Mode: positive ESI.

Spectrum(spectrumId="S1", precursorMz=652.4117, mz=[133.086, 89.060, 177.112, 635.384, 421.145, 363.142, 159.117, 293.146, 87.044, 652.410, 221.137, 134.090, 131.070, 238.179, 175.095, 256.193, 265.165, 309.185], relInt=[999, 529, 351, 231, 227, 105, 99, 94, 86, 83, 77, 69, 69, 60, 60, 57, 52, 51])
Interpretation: Likely HO-PEG14-OH, OCCOCCOCCOCCOCCOCCOCCOCCOCCOCCOCCOCCOCCOCCO (C28H58O15, [M+NH4]+). (p = 0.82). RT = 209 s.
Candidates for C28H58O15 [M+NH4]+, with the chance of each: HO-PEG14-OH, OCCOCCOCCOCCOCCOCCOCCOCCOCCOCCOCCOCCOCCOCCO: 82%; something else: 18%
Peaks: 87.044 = C4H7O2+; 89.060 = C4H9O2+ (piece *CCOCCO); 131.070 = C6H11O3+; 133.086 = C6H13O3+ (piece *CCOCCOCCO); 159.117 = C12H15+; 177.112 = C8H17O4+ (piece *CCOCCOCCOCCO); 221.137 = C10H21O5+ (piece *CCOCCOCCOCCOCCO); 238.179 = C14H24NO2+; 309.185 = C21H25O2+; 635.384 = C28H59O15+; 652.410 = precursor

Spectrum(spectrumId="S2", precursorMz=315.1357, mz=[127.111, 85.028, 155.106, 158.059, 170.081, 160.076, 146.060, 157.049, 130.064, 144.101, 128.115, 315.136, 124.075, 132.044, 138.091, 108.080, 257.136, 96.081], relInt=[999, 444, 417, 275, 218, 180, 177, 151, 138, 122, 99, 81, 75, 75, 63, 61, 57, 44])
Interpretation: By mass alone: 170.081 C8H12NO3+, 155.106 C9H15O2+, 138.091 C8H12NO+, 127.111 C8H15O+, 108.080 C7H10N+, 85.028 C4H5O2+. RT = 190 s

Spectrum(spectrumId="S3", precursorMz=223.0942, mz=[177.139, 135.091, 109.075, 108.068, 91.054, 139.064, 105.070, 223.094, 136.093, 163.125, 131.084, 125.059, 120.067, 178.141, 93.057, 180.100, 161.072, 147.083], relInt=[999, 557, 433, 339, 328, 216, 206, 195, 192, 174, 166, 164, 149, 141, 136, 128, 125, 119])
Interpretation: Not annotated. RT = 177 s

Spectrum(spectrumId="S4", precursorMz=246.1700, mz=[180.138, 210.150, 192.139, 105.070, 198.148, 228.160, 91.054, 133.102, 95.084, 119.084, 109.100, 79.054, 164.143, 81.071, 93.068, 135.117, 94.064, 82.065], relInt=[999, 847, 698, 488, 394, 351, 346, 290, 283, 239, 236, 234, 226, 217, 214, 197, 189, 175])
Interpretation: Composition C12H24NO4+; not identified further. A better scan would help confirm this. (p = 0.95). RT = 159 s.
Peaks: 79.054 = C6H7+; 81.071 = C6H9+; 82.065 = C5H8N+; 91.054 = C7H7+; 94.064 = C6H8N+; 105.070 = C8H9+; 119.084 = C9H11+; 135.117 = C10H15+; 164.143 = C11H18N+; 180.138 = C11H18NO+; 198.148 = C11H20NO2+; 228.160 = C12H22NO3+

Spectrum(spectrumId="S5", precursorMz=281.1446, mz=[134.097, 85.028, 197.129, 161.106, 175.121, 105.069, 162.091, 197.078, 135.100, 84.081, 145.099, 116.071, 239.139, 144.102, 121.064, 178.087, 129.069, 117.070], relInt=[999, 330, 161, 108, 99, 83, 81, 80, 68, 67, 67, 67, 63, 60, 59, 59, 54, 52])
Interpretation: By mass alone: 134.097 C9H12N+, 116.071 C5H10NO2+, 84.081 C5H10N+. RT = 198 s

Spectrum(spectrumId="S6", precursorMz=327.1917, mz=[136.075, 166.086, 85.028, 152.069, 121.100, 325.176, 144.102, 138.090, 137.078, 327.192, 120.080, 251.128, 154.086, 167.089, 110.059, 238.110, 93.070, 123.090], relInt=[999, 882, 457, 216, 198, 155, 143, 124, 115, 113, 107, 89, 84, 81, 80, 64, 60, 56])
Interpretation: Ion formula probably C16H27N2O5+. (p = 0.53). RT = 155 s.
Peaks: 85.028 = C4H5O2+; 93.070 = C7H9+; 110.059 = C6H8NO+; 120.080 = C8H10N+; 121.100 = C9H13+; 136.075 = C8H10NO+; 144.102 = C7H14NO2+; 152.069 = C8H10NO2+; 154.086 = C8H12NO2+; 166.086 = C9H12NO2+; 251.128 = C14H19O4+; 327.192 = precursor

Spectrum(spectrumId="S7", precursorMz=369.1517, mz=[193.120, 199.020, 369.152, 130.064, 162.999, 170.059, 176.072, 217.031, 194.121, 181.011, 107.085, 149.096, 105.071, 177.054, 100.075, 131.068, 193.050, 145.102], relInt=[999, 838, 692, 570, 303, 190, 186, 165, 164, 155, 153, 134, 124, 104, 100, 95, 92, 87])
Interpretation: C16H26NaO8+; most likely C16H26O8 as [M+Na]+. No structure assigned. (p = 0.79). RT = 174 s.
Peaks: 105.071 = C8H9+; 107.085 = C8H11+; 145.102 = C11H13+; 149.096 = C10H13O+; 162.999 = C6H4NaO4+; 177.054 = C10H9O3+; 181.011 = C6H6NaO5+; 193.050 = C10H9O4+; 193.120 = C10H18NaO2+; 199.020 = C6H8NaO6+; 217.031 = C6H10NaO7+; 369.152 = precursor

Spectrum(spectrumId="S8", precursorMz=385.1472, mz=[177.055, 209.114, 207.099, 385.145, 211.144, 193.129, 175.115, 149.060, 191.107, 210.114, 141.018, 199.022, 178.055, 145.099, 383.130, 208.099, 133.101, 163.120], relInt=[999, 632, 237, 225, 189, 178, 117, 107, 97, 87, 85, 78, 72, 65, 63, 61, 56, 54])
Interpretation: Ion formula probably C16H26NaO9+. (p = 0.73). RT = 159 s.
Peaks: 133.101 = C10H13+; 141.018 = C6H5O4+; 149.060 = C9H9O2+; 177.055 = C10H9O3+; 191.107 = C12H15O2+; 199.022 = C6H8NaO6+; 207.099 = C10H16NaO3+; 209.114 = C10H18NaO3+; 385.145 = precursor

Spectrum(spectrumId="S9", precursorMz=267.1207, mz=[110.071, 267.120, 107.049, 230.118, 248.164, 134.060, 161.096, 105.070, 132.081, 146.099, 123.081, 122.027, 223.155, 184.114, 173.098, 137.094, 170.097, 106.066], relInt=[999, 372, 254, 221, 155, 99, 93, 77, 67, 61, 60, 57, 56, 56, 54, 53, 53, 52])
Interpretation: By mass alone: 132.081 C9H10N+, 123.081 C8H11O+, 110.071 C5H8N3+, 106.066 C7H8N+, 105.070 C8H9+. Often a marker: 110.071 (histidine immonium); isomers are possible. RT = 173 s

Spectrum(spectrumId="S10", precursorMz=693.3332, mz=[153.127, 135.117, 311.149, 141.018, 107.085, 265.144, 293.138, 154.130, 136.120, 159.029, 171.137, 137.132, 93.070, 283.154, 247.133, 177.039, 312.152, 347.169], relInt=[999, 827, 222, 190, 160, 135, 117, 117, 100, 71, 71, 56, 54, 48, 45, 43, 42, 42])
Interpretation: Ion formula probably C32H53O16+. (p = 0.80). RT = 214 s.
Peaks: 93.070 = C7H9+; 107.085 = C8H11+; 135.117 = C10H15+; 137.132 = C10H17+; 141.018 = C6H5O4+; 153.127 = C10H17O+; 159.029 = C6H7O5+; 171.137 = C10H19O2+; 177.039 = C6H9O6+; 247.133 = C15H19O3+; 265.144 = C15H21O4+; 283.154 = C15H23O5+; 293.138 = C16H21O5+; 311.149 = C16H23O6+; 347.169 = C16H27O8+

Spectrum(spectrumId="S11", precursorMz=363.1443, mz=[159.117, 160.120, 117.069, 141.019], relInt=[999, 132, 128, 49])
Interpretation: Ion formula probably C19H23O7+. (p = 0.74). RT = 209 s.
Peaks: 117.069 = C9H9+; 141.019 = C6H5O4+; 159.117 = C12H15+

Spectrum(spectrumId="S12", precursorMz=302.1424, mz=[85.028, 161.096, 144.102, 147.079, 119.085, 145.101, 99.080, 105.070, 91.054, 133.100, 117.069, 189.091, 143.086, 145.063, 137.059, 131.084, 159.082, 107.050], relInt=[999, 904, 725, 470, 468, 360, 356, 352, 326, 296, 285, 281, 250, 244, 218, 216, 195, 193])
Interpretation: Ion formula probably C14H24NO4S+. (p = 0.50). RT = 202 s.
Peaks: 85.028 = C4H5O2+; 91.054 = C7H7+; 99.080 = C6H11O+; 105.070 = C8H9+; 107.050 = C7H7O+; 117.069 = C9H9+; 119.085 = C9H11+; 137.059 = C8H9O2+; 143.086 = C11H11+; 145.101 = C11H13+; 147.079 = C10H11O+; 161.096 = C11H13O+; 189.091 = C12H13O2+

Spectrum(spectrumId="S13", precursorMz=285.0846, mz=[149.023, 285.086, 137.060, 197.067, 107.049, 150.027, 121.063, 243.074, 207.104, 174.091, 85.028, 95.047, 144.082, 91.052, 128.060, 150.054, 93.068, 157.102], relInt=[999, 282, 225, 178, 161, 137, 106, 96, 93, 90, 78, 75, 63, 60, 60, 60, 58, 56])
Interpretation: Ion formula probably C13H14N2NaO4+. (p = 0.65). RT = 140 s.
Peaks: 85.028 = C4H5O2+; 95.047 = C4H8NaO+; 107.049 = C7H7O+; 137.060 = C8H9O2+; 149.023 = C8H5O3+; 150.054 = C8H8NO2+; 174.091 = C11H12NO+; 197.067 = C10H10N2NaO+; 243.074 = C11H12N2NaO3+; 285.086 = precursor

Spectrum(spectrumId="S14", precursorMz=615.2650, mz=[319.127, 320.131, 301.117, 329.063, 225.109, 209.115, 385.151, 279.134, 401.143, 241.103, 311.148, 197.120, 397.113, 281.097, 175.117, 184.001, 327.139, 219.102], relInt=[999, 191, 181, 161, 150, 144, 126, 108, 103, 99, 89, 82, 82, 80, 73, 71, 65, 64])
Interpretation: C28H40N4NaO10+; most likely C14H20N2O5 as [2M+Na]+. No structure assigned. This ion alone may not settle the call. (p = 0.70). RT = 168 s.
Peaks: 225.109 = C10H18NaO4+; 241.103 = C7H17N2O7+; 301.117 = C16H17N2O4+; 319.127 = C14H20N2NaO5+; 327.139 = C11H23N2O9+; 385.151 = C19H21N4O5+; 397.113 = C18H21O10+

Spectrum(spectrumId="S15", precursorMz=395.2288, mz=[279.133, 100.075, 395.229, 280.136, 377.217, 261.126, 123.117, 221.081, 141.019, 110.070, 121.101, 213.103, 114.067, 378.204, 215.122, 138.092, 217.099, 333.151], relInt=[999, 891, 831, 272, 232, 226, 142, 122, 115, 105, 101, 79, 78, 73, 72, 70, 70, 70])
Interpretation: Ion formula probably C19H31N4O5+. (p = 0.75). RT = 149 s.
Peaks: 100.075 = C5H10NO+; 110.070 = C5H8N3+; 114.067 = C4H8N3O+; 121.101 = C9H13+; 123.117 = C9H15+; 138.092 = C8H12NO+; 141.019 = C6H5O4+; 213.103 = C13H13N2O+; 221.081 = C12H13O4+; 261.126 = C17H15N3+•; 279.133 = C14H19N2O4+; 377.217 = C19H29N4O4+; 395.229 = precursor

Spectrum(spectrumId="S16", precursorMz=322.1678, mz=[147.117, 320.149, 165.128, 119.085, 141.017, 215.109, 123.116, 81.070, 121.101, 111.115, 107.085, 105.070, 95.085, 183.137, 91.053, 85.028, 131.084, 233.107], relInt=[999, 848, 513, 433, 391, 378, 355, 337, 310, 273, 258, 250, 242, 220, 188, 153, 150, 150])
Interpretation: By mass alone: 147.117 C11H15+, 123.116 C9H15+, 121.101 C9H13+, 119.085 C9H11+, 107.085 C8H11+, 105.070 C8H9+, 95.085 C7H11+, 85.028 C4H5O2+, 81.070 C6H9+. RT = 193 s

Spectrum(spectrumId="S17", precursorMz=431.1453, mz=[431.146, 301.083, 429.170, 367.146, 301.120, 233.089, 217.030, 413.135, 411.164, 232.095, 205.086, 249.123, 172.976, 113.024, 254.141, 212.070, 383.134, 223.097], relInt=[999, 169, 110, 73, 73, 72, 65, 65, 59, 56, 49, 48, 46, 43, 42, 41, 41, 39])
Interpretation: Losses from the precursor: H2O to 413.135. RT = 151 s

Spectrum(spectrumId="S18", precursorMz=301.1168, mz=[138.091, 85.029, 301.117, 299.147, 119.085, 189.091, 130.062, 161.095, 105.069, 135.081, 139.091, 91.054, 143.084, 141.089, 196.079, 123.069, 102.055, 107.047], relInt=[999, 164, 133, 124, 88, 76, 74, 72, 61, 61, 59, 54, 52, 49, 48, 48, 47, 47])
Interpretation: Ion formula probably C14H18N2NaO4+. This ion alone may not settle the call. (p = 0.58). RT = 182 s.
Peaks: 85.029 = C4H5O2+; 91.054 = C7H7+; 102.055 = C4H8NO2+; 107.047 = C5H8NaO+; 119.085 = C9H11+; 130.062 = C7H9NNa+; 138.091 = C8H12NO+; 161.095 = C11H13O+; 189.091 = C12H13O2+; 301.117 = precursor

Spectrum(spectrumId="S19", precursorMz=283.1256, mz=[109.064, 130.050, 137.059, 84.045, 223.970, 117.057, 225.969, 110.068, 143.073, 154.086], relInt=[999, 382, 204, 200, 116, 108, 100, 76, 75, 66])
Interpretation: By mass alone: 154.086 C8H12NO2+, 130.050 C5H8NO3+, 109.064 C7H9O+, 84.045 C4H6NO+. Often a marker: 84.045 (glutamate or glutamine fragment); isomers are possible. RT = 180 s

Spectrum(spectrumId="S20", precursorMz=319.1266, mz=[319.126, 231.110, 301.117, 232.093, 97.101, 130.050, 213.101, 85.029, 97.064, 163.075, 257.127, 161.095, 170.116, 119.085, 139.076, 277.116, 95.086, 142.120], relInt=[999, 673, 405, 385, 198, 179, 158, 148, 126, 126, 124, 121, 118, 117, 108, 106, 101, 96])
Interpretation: Ion formula probably C14H20N2NaO5+. (p = 0.53). RT = 167 s.
Peaks: 85.029 = C4H5O2+; 97.064 = C6H9O+; 97.101 = C7H13+; 119.085 = C9H11+; 130.050 = C5H8NO3+; 163.075 = C10H11O2+; 170.116 = C9H16NO2+; 213.101 = C13H13N2O+; 231.110 = C11H16N2NaO2+; 277.116 = C12H18N2NaO4+; 319.126 = precursor

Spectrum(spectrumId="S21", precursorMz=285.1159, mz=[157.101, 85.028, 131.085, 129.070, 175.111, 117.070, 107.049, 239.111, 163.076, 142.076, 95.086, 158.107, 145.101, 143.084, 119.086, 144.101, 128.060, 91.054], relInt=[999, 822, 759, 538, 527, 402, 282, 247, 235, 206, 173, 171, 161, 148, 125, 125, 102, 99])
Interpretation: C14H21O4S+; most likely C14H20O4S as [M+H]+. No structure assigned. (p = 0.79). RT = 194 s.
Peaks: 85.028 = C4H5O2+; 91.054 = C7H7+; 95.086 = C7H11+; 107.049 = C7H7O+; 117.070 = C9H9+; 119.086 = C9H11+; 129.070 = C10H9+; 131.085 = C10H11+; 142.076 = C11H10+•; 145.101 = C11H13+; 157.101 = C12H13+; 163.076 = C10H11O2+; 175.111 = C12H15O+; 239.111 = C13H19O2S+

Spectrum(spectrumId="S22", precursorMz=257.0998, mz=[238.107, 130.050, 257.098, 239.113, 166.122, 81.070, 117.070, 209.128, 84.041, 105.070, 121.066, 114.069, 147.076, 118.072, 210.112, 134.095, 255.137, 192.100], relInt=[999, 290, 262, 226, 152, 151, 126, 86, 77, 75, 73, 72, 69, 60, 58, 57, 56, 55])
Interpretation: By mass alone: 147.076 C5H11N2O3+, 117.070 C9H9+, 105.070 C8H9+, 81.070 C6H9+. RT = 143 s

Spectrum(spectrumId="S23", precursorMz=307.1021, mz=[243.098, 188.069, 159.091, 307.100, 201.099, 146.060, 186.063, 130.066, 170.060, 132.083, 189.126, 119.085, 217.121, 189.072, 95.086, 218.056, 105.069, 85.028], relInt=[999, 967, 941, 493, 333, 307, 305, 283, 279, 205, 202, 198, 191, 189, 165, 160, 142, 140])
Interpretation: By mass alone: 105.069 C8H9+, 95.086 C7H11+, 85.028 C4H5O2+. RT = 194 s

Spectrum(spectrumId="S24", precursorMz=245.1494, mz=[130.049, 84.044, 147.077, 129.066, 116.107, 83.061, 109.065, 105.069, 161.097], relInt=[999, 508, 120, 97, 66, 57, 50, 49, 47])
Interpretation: Likely hexanoylglutamine, CCCCCC(=O)NC(CCC(N)=O)C(=O)O (C11H20N2O4, [M+H]+). Class: Carboxylic acids and derivatives. (p = 0.77). RT = 162 s.
Candidates for C11H20N2O4 [M+H]+, with the chance of each: hexanoylglutamine, CCCCCC(=O)NC(CCC(N)=O)C(=O)O: 77%; something else: 23%
Peaks: 83.061 = C4H7N2+; 84.044 = C4H6NO+; 105.069 = C8H9+; 109.065 = C7H9O+; 116.107 = C6H14NO+ (piece *NC(=O)CCCCC); 129.066 = C5H9N2O2+; 130.049 = C5H8NO3+ (piece *C(CCC(N)=O)C(=O)O)

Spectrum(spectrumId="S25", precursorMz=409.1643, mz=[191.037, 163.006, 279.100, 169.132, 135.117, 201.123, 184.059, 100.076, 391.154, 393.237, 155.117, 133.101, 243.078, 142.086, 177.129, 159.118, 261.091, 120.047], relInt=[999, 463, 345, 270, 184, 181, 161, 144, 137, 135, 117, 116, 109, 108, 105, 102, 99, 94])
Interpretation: Losses from the precursor: H2O to 391.154. By mass alone: 135.117 C10H15+, 133.101 C10H13+, 100.076 C5H10NO+. RT = 151 s

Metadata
Organism or sample type: Homo sapiens
Mass spectrometer: maXis
Study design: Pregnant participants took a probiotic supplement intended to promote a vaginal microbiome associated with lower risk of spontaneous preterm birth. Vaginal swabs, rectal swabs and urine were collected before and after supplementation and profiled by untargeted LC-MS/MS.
Material: urine
Treatment: before probiotic supplement
Clinical group: pregnant
Method: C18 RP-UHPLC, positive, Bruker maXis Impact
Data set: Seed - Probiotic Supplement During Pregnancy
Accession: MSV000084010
